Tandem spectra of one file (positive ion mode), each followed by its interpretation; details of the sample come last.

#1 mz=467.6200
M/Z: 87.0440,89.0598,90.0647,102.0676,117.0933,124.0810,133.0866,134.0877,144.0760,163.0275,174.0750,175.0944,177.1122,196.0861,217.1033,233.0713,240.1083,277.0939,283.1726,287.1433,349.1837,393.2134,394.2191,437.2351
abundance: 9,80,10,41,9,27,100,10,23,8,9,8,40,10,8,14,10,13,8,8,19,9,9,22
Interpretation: Fragments with one fitting formula: 89.0598 C4H9O2+, 87.0440 C4H7O2+. Often a marker: 89.0598 (polyethylene glycol unit); isomers are possible. No confident formula. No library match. It comes off at 256 s.

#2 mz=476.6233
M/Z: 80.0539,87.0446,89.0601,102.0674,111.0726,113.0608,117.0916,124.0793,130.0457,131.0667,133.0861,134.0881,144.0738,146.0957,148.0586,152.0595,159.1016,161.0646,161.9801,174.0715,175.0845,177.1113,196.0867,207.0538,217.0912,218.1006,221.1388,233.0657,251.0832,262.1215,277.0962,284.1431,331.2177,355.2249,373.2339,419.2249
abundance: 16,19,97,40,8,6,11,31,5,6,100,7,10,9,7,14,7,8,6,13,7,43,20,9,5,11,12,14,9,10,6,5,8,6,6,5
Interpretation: Fragments with one fitting formula: 113.0608 C6H9O2+, 89.0601 C4H9O2+, 87.0446 C4H7O2+. Often a marker: 89.0601 (polyethylene glycol unit); isomers are possible. No confident formula. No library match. It comes off at 256 s.

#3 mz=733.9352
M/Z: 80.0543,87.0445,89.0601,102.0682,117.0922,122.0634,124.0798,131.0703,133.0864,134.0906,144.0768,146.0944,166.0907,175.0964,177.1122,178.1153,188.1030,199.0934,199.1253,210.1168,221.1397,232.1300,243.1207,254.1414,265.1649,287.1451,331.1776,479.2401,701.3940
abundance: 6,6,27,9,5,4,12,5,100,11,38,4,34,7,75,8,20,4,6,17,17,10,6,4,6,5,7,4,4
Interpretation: Fragments with one fitting formula: 89.0601 C4H9O2+, 87.0445 C4H7O2+. Often a marker: 89.0601 (polyethylene glycol unit); isomers are possible. No confident formula. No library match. It comes off at 257 s.

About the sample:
Sample origin: Homo sapiens
Instrument: maXis (Bruker Daltonics maXis series)
Study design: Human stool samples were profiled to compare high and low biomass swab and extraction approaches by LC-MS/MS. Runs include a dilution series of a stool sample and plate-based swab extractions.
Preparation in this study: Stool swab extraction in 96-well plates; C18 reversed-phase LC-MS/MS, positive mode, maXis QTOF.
Dose: dilution factor 1000
Material: human stool
Project: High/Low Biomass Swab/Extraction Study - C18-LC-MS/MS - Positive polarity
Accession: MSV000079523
